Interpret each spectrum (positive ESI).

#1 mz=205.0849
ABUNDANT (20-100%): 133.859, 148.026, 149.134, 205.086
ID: Ion formula probably C12H13O3+. Observed at 3927 s.

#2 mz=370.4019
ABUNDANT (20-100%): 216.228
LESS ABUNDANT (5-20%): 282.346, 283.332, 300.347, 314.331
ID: Ion formula probably C24H52NO+. A better scan would help confirm this. Observed at 3924 s.

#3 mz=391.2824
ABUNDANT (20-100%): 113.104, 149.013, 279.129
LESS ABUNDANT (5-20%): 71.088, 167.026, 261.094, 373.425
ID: Ion formula C24H39O4+; adduct and structure open. A better scan would help confirm this. Some main peaks are unassigned, so the spectrum may be mixed. Observed at 3896 s.

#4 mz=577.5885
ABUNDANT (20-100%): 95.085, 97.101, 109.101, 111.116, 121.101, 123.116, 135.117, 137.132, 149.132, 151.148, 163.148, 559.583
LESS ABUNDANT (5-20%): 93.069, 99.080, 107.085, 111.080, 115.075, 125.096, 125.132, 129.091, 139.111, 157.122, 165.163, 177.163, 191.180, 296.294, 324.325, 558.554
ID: Ion C39H77O2+, likely [M+H]+ of C39H76O2; structure open. Observed at 3937 s.
Peak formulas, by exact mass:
  191.180 C14H23+
  177.163 C13H21+
  165.163 C12H21+
  163.148 C12H19+
  157.122 C9H17O2+
  151.148 C11H19+
  149.132 C11H17+
  139.111 C9H15O+
  137.132 C10H17+
  135.117 C10H15+
  129.091 C7H13O2+
  125.132 C9H17+
  125.096 C8H13O+
  123.116 C9H15+
  121.101 C9H13+
  115.075 C6H11O2+
  111.116 C8H15+
  111.080 C7H11O+
  109.101 C8H13+
  107.085 C8H11+
  99.080 C6H11O+
  97.101 C7H13+
  95.085 C7H11+
  93.069 C7H9+

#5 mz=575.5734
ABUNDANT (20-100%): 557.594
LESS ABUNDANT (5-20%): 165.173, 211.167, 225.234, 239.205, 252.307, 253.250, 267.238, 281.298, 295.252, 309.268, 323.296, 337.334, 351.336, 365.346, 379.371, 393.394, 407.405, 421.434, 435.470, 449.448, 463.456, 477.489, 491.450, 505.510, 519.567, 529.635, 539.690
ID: Ion formula probably C39H75O2+. This ion alone may not settle the call. Some main peaks are unassigned, so the spectrum may be mixed. Observed at 3895 s.

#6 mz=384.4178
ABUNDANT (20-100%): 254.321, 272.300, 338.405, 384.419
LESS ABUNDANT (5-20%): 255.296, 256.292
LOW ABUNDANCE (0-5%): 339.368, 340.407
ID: Ion formula probably C25H54NO+. A better scan would help confirm this. Some main peaks are unassigned, so the spectrum may be mixed. Observed at 3936 s.

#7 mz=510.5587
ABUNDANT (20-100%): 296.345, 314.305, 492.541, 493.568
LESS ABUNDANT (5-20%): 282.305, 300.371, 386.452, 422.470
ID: Ion formula C34H72NO+; adduct and structure open. A better scan would help confirm this. Observed at 3943 s.

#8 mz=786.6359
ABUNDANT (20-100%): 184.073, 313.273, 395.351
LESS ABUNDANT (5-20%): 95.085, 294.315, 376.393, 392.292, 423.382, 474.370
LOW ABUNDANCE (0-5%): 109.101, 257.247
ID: A weak lead: PE O-40:2, C45H88NO7P, [M+H]+. Observed at 3934 s.
Peak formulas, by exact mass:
  474.370 C26H53NO4P+
  423.382 C27H51O3+
  395.351 C25H47O3+
  392.292 C20H43NO4P+
  376.393 C26H50N+
  313.273 C19H37O3+
  294.315 C20H40N+
  257.247 C16H33O2+
  184.073 C5H15NO4P+
  109.101 C8H13+
  95.085 C7H11+

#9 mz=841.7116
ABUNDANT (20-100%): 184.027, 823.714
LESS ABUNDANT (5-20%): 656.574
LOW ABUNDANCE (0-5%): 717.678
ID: Probably SM 44:2;O2, C49H97N2O6P, as [M+H]+. A better scan would help confirm this. Observed at 3894 s.
Peak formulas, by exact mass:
  656.574 C39H79NO4P+
  184.027 C8H9O3P+•

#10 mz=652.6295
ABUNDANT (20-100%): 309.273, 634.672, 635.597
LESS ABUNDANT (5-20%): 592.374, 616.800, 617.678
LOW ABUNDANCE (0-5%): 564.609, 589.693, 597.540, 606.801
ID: Likely inorganic or metal-containing ion. Observed at 3890 s.

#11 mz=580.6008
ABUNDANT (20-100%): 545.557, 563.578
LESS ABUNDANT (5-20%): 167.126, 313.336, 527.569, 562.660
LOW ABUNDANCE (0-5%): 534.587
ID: Ion formula probably C38H78NO2+. A better scan would help confirm this. Observed at 3918 s.

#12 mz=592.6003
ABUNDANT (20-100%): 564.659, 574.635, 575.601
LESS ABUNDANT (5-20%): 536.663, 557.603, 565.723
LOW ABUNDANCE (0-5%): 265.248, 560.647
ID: Ion formula C39H78NO2+; adduct and structure open. A better scan would help confirm this. Observed at 3899 s.

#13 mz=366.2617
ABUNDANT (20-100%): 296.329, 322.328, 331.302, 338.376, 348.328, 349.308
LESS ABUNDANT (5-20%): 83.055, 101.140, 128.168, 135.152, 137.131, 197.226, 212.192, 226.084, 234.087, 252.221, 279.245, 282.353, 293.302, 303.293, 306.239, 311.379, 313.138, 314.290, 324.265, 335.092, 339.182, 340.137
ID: Ion formula probably C21H36NO4+. Observed at 3937 s.

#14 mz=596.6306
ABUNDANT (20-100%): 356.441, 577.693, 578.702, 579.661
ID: Ion formula probably C39H82NO2+. A better scan would help confirm this. Observed at 3926 s.

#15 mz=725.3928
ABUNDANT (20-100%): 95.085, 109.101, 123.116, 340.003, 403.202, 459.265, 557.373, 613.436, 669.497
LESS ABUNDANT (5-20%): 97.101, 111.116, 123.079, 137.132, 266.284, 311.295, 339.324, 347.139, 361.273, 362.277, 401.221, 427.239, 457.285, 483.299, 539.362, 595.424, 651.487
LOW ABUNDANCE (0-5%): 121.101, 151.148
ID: Fragments with one fitting formula: 137.132 C10H17+, 123.116 C9H15+, 111.116 C8H15+, 109.101 C8H13+, 97.101 C7H13+, 95.085 C7H11+. Observed at 3919 s.

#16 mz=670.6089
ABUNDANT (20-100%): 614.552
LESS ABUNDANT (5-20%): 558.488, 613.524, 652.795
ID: Ion formula probably C42H81NNaO3+. This ion alone may not settle the call. Observed at 3891 s.

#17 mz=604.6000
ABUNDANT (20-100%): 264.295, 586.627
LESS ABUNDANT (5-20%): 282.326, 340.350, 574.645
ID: Ion formula probably C40H78NO2+. A better scan would help confirm this. Some main peaks are unassigned, so the spectrum may be mixed. Observed at 3886 s.

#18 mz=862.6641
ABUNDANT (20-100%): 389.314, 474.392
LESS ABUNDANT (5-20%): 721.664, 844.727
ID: Ion formula C51H93NO7P+; adduct and structure open. Likely class: Glycerophospholipids. A better scan would help confirm this. Observed at 3939 s.
Peak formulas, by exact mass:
  474.392 C30H52NO3+

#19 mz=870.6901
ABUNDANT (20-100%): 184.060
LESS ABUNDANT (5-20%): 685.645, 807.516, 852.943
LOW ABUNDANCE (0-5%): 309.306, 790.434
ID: Ion C50H97NO8P+, likely [M+H]+ of C50H96NO8P; structure open. A better scan would help confirm this. Observed at 3886 s.
Peak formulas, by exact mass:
  685.645 C46H85O3+
  184.060 C8H10NO4+

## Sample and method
Species: Homo sapiens
Acquired on: LTQ Orbitrap Velos
Material: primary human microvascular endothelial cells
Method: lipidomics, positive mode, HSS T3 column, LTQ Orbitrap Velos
Time: 24 h
Extract: MPLEx chloroform phase (lipids)
Treatment: icMERS-CoV infection
Dataset: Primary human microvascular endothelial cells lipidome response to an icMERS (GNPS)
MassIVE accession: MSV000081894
